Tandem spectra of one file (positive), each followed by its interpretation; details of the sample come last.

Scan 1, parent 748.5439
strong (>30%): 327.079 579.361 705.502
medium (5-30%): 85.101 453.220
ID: Low-mass fragments fit 85.101 C6H13+. Ranked ion formulas (unconfirmed): C47H75NO4P+ 0.17. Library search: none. Retention 12.3 min.

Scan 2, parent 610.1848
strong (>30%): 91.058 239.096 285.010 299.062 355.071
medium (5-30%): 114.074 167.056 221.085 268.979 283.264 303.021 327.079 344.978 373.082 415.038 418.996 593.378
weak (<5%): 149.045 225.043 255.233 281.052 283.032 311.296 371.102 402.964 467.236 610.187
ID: Likely siloxane background ion. Retention 12.4 min.

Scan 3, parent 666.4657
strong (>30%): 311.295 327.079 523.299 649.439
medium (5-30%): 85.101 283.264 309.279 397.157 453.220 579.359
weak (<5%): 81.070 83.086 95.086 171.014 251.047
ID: Losses from the precursor: NH3 to 649.439. Low-mass fragments fit 85.101 C6H13+. No confident formula. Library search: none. Retention 12.4 min.

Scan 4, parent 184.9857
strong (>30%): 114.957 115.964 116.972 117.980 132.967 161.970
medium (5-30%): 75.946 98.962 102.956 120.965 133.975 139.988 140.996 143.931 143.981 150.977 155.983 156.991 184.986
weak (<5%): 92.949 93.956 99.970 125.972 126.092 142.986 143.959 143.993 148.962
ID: Likely inorganic or metal-containing ion. Retention 12.2 min.

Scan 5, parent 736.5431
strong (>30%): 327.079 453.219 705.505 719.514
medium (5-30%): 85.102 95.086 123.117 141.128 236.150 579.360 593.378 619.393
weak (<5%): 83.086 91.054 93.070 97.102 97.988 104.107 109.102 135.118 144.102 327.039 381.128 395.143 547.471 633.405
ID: Low-mass fragments fit 141.128 C9H17O+, 123.117 C9H15+, 95.086 C7H11+, 85.102 C6H13+. No confident formula. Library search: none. Retention 12.2 min.

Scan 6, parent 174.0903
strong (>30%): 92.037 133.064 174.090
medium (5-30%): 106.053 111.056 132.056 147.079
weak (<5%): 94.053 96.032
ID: Low-mass fragments fit 132.056 C7H6N3+. No confident formula. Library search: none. Retention 12.4 min.

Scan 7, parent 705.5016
strong (>30%): 327.079 [C18H16O4P+] 453.220 [C27H34O4P+] 579.361 [C36H52O4P+ (C9H18 lost)] 705.500 [C45H70O4P+ precursor]
medium (5-30%): 85.101 [C6H13+]
weak (<5%): 251.047
ID: Ion formula probably C45H70O4P+. Likely class: Organic phosphoric acids and derivatives. Retention 12.4 min.
Candidates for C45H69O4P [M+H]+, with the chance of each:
0.09 tris(2-nonylphenyl) phosphate, CCCCCCCCCc1ccccc1OP(=O)(Oc1ccccc1CCCCCCCCC)Oc1ccccc1CCCCCCCCC
0.07 tris[2-(7-methyloctyl)phenyl] phosphate, CC(C)CCCCCCc1ccccc1OP(=O)(Oc1ccccc1CCCCCCC(C)C)Oc1ccccc1CCCCCCC(C)C
0.07 tris(4-nonylphenyl) phosphate, CCCCCCCCCc1ccc(OP(=O)(Oc2ccc(CCCCCCCCC)cc2)Oc2ccc(CCCCCCCCC)cc2)cc1
0.04 CCCCCCC(C)(C)c1ccc(OP(=O)(Oc2ccc(C(C)(C)CCCCCC)cc2)Oc2ccc(C(C)(C)CCCCCC)cc2)cc1 (in silico)
0.73 something else

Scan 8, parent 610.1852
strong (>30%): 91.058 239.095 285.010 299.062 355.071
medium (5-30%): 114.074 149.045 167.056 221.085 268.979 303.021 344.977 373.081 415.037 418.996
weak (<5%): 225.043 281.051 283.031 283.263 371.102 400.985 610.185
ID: Likely siloxane background ion. Retention 12.3 min.

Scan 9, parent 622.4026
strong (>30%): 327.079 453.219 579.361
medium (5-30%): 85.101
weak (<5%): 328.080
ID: Ion formula probably C28H62NO11S+. The selected precursor is its M+2 isotope peak. Retention 12.2 min.

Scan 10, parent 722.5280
strong (>30%): 327.079 [C18H16O4P+] 453.220 [C27H34O4P+] 579.361 [C36H52O4P+ (C9H21N lost)] 705.502 [C45H70O4P+ (NH3 lost)]
medium (5-30%): 85.101 [C6H13+]
weak (<5%): 251.046
ID: Ion formula probably C45H73NO4P+. Retention 12.3 min.
Candidates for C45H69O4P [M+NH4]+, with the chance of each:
0.20 tris(4-nonylphenyl) phosphate, CCCCCCCCCc1ccc(OP(=O)(Oc2ccc(CCCCCCCCC)cc2)Oc2ccc(CCCCCCCCC)cc2)cc1
0.05 tris(2-nonylphenyl) phosphate, CCCCCCCCCc1ccccc1OP(=O)(Oc1ccccc1CCCCCCCCC)Oc1ccccc1CCCCCCCCC
0.03 (3-nonylphenyl) bis(4-nonylphenyl) phosphate, CCCCCCCCCc1ccc(OP(=O)(Oc2ccc(CCCCCCCCC)cc2)Oc2cccc(CCCCCCCCC)c2)cc1
0.03 CC(C)CCCCCCc1ccc(OP(=O)(Oc2ccc(CCCCCCC(C)C)cc2)Oc2ccc(CCCCCCC(C)C)cc2)cc1 (in silico)
0.69 something else

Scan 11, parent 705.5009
strong (>30%): 327.079 [C18H16O4P+] 453.220 [C27H34O4P+] 579.361 [C36H52O4P+ (C9H18 lost)] 705.500 [C45H70O4P+ precursor]
medium (5-30%): 85.101 [C6H13+]
weak (<5%): 251.048
ID: Ion formula probably C45H70O4P+. Likely class: Organic phosphoric acids and derivatives. Retention 12.2 min.
Candidates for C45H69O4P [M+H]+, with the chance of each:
0.09 tris(2-nonylphenyl) phosphate, CCCCCCCCCc1ccccc1OP(=O)(Oc1ccccc1CCCCCCCCC)Oc1ccccc1CCCCCCCCC
0.07 tris[2-(7-methyloctyl)phenyl] phosphate, CC(C)CCCCCCc1ccccc1OP(=O)(Oc1ccccc1CCCCCCC(C)C)Oc1ccccc1CCCCCCC(C)C
0.07 tris(4-nonylphenyl) phosphate, CCCCCCCCCc1ccc(OP(=O)(Oc2ccc(CCCCCCCCC)cc2)Oc2ccc(CCCCCCCCC)cc2)cc1
0.04 CCCCCCC(C)(C)c1ccc(OP(=O)(Oc2ccc(C(C)(C)CCCCCC)cc2)Oc2ccc(C(C)(C)CCCCCC)cc2)cc1 (in silico)
0.73 something else

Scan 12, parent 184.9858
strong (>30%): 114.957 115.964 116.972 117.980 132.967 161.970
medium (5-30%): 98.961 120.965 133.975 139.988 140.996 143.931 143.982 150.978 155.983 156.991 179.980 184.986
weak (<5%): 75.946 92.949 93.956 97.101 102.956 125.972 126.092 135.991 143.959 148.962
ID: Likely inorganic or metal-containing ion. Retention 12.4 min.

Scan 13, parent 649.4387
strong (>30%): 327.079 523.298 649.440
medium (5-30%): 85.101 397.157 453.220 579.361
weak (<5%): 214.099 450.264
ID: Low-mass fragments fit 85.101 C6H13+. Ranked ion formulas (unconfirmed): C41H62O4P+ 0.34. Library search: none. Retention 12.4 min.

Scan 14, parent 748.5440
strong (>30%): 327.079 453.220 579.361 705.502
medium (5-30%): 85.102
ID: Low-mass fragments fit 85.102 C6H13+. Ranked ion formulas (unconfirmed): C47H75NO4P+ 0.17. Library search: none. Retention 12.4 min.

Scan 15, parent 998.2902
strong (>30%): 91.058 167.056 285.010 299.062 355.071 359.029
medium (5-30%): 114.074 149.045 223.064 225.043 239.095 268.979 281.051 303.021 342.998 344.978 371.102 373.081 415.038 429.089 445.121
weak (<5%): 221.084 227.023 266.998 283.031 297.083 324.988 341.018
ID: Likely siloxane background ion. Retention 12.4 min.

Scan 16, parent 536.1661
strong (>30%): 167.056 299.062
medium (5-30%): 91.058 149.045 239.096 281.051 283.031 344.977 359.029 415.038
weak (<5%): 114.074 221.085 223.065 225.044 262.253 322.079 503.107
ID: Likely siloxane background ion. Retention 12.3 min.

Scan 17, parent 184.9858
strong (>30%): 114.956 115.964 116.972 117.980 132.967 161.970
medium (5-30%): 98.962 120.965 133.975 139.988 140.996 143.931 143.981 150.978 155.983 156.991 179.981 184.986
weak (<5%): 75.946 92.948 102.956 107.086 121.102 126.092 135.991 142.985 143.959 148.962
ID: Likely inorganic or metal-containing ion. Retention 12.3 min.

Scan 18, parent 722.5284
strong (>30%): 327.079 [C18H16O4P+] 453.220 [C27H34O4P+] 579.361 [C36H52O4P+ (C9H21N lost)] 705.502 [C45H70O4P+ (NH3 lost)]
medium (5-30%): 85.101 [C6H13+]
weak (<5%): 251.047
ID: Ion formula probably C45H73NO4P+. Retention 12.4 min.
Candidates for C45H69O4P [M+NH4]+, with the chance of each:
0.20 tris(4-nonylphenyl) phosphate, CCCCCCCCCc1ccc(OP(=O)(Oc2ccc(CCCCCCCCC)cc2)Oc2ccc(CCCCCCCCC)cc2)cc1
0.05 tris(2-nonylphenyl) phosphate, CCCCCCCCCc1ccccc1OP(=O)(Oc1ccccc1CCCCCCCCC)Oc1ccccc1CCCCCCCCC
0.03 (3-nonylphenyl) bis(4-nonylphenyl) phosphate, CCCCCCCCCc1ccc(OP(=O)(Oc2ccc(CCCCCCCCC)cc2)Oc2cccc(CCCCCCCCC)c2)cc1
0.03 CC(C)CCCCCCc1ccc(OP(=O)(Oc2ccc(CCCCCCC(C)C)cc2)Oc2ccc(CCCCCCC(C)C)cc2)cc1 (in silico)
0.69 something else

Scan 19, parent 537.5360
strong (>30%): 282.280 [C18H36NO+]
medium (5-30%): 281.296 [C18H37N2+] 299.062 299.306 [C18H39N2O+] 300.063 537.537 [C34H69N2O2+ precursor]
weak (<5%): 167.055 183.102
ID: [M+H]+ of C34H68N2O2; probably N-[2-(hexadecanoylamino)ethyl]hexadecanamide, CCCCCCCCCCCCCCCC(=O)NCCNC(=O)CCCCCCCCCCCCCCC or a near isomer. Likely class: Fatty Acyls. Retention 12.3 min.
Candidates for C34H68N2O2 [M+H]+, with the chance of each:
0.73 N-[2-(hexadecanoylamino)ethyl]hexadecanamide, CCCCCCCCCCCCCCCC(=O)NCCNC(=O)CCCCCCCCCCCCCCC
0.04 2-hexyl-N-[2-(2-hexyldecanoylamino)ethyl]decanamide, CCCCCCCCC(CCCCCC)C(=O)NCCNC(=O)C(CCCCCC)CCCCCCCC
0.23 something else

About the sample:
MS platform: Q Exactive
Run type: blank
Study: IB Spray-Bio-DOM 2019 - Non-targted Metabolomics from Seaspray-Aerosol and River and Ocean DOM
